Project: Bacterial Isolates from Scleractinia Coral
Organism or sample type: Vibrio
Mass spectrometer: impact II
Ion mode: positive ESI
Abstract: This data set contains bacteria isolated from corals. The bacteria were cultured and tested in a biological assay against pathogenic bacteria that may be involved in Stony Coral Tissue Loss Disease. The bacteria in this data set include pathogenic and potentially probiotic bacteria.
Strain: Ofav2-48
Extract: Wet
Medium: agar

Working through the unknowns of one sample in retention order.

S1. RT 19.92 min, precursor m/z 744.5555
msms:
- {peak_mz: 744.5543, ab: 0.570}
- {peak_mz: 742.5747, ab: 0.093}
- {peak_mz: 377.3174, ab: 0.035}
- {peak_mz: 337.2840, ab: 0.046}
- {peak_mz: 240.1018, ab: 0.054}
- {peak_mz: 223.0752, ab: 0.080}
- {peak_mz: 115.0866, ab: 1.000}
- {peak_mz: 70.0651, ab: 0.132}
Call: Tentative composition C47H71N5NaO+. This scan alone may not settle the call. Confidence 0.65.
Peak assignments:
70.0651: C4H8N+
115.0866: C5H11N2O+
744.5543: precursor

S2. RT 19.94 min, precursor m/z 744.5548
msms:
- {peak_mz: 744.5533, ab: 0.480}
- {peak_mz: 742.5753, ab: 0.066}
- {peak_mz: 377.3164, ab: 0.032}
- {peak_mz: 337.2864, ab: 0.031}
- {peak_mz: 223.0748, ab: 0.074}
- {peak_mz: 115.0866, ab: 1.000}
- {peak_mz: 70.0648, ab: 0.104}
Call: Tentative composition C47H71N5NaO+. This scan alone may not settle the call. Confidence 0.68.
Peak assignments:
70.0648: C4H8N+
115.0866: C5H11N2O+
744.5533: precursor

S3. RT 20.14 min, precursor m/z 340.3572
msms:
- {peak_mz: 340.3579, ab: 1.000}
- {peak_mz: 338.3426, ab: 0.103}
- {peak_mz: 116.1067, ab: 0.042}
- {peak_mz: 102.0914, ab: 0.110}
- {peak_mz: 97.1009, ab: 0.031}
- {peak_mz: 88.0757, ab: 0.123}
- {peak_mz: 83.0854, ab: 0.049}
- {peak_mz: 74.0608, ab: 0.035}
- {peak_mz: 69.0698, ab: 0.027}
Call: [M+H]+ of C22H45NO; a weak lead is Docosanamide, CCCCCCCCCCCCCCCCCCCCCC(N)=O or something close to it. Confidence 0.67.
Structure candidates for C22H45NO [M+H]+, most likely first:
Docosanamide, CCCCCCCCCCCCCCCCCCCCCC(N)=O, p=0.67
something else, p=0.33
Peak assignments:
69.0698: C5H9+
74.0608: C3H8NO+
83.0854: C6H11+
88.0757: C4H10NO+
97.1009: C7H13+
102.0914: C5H12NO+
116.1067: C6H14NO+
340.3579: precursor

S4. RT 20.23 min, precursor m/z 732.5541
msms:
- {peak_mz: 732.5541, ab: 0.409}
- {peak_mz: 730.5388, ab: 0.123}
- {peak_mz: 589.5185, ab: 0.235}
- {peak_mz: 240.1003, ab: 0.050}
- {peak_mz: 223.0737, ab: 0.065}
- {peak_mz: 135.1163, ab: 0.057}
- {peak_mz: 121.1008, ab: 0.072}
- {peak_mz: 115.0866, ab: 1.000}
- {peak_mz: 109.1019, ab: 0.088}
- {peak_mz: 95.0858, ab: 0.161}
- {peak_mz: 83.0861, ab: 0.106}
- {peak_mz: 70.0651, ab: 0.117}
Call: Composition C40H79NO8P+; not identified further. This scan alone may not settle the call.

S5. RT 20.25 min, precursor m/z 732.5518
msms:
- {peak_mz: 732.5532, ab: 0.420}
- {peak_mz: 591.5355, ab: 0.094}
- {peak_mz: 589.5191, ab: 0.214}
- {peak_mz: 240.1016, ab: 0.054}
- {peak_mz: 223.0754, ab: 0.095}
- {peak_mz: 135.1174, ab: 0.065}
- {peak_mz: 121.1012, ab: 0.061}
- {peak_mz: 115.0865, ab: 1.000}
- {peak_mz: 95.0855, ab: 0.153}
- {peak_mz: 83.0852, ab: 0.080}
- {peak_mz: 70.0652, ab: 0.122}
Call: Tentative composition C40H79NO8P+. This scan alone may not settle the call. Much of the strong signal is not assigned to this ion.

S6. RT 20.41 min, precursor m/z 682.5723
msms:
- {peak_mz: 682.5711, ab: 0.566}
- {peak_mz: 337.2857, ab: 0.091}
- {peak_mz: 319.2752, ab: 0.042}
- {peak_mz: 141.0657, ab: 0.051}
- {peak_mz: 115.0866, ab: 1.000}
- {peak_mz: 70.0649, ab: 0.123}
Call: Small ions: 141.0657 C6H9N2O2+, 115.0866 C5H11N2O+, 70.0649 C4H8N+.

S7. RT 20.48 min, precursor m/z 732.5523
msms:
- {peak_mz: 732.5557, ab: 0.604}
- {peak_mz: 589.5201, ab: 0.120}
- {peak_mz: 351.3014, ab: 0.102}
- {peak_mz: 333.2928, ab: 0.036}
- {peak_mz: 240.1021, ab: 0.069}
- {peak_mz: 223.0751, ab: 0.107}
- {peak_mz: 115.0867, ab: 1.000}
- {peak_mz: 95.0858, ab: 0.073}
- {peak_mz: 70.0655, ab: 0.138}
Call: Tentative composition C40H79NO8P+. This scan alone may not settle the call.

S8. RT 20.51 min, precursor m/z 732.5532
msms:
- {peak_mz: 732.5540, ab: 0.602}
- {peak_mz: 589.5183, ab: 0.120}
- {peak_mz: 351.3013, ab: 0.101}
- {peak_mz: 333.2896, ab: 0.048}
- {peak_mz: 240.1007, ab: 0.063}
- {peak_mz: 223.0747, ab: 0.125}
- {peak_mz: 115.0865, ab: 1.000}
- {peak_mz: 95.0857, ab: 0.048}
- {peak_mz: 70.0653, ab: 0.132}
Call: Tentative composition C40H79NO8P+. This scan alone may not settle the call.

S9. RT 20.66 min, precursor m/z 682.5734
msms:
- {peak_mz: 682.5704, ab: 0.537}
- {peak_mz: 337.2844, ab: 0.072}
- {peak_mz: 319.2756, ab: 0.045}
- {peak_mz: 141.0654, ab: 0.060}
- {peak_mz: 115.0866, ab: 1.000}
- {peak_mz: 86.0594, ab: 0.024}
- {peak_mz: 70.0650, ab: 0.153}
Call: Small ions: 141.0654 C6H9N2O2+, 115.0866 C5H11N2O+, 70.0650 C4H8N+. Commonly read as 70.0650 (proline immonium), though other structures fit.

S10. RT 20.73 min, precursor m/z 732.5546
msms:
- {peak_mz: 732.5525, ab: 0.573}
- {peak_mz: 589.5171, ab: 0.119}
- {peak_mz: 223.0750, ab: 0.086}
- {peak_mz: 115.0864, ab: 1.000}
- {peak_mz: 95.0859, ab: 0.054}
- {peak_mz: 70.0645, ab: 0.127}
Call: Tentative composition C40H79NO8P+. This scan alone may not settle the call. Much of the strong signal is not assigned to this ion.

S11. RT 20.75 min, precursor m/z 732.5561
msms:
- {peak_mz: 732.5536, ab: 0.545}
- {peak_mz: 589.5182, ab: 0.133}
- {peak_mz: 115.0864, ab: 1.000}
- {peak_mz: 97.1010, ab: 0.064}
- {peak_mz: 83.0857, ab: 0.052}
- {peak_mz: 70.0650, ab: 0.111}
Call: Tentative composition C40H79NO8P+. This scan alone may not settle the call. Much of the strong signal is not assigned to this ion.

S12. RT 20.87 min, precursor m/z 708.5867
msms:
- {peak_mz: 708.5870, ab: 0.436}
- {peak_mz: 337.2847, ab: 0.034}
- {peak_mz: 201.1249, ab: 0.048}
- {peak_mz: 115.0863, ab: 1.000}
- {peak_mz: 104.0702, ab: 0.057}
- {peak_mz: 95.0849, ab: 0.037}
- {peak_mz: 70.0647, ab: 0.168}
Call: Small ions: 115.0863 C5H11N2O+, 104.0702 C4H10NO2+, 70.0647 C4H8N+. Commonly read as 70.0647 (proline immonium), though other structures fit.

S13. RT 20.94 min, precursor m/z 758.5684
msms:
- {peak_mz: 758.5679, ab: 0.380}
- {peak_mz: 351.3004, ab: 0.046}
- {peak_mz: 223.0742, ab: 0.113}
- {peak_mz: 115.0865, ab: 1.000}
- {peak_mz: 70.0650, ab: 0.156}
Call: Composition C42H81NO8P+; not identified further. This scan alone may not settle the call. Much of the strong signal is not assigned to this ion.

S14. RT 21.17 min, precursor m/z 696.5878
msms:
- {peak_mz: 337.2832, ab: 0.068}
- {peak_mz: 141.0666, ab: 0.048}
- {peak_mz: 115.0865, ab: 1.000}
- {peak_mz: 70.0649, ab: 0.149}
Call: Tentative composition C40H78N3O6+. Confidence 0.64.
Peak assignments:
70.0649: C4H8N+
115.0865: C5H11N2O+
141.0666: C6H9N2O2+
337.2832: C20H37N2O2+

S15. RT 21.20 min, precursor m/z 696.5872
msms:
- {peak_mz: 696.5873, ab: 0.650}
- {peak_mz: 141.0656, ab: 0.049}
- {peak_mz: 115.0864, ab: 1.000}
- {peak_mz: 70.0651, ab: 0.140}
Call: Tentative composition C40H78N3O6+. Confidence 0.64.
Peak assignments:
70.0651: C4H8N+
115.0864: C5H11N2O+
141.0656: C6H9N2O2+
696.5873: precursor
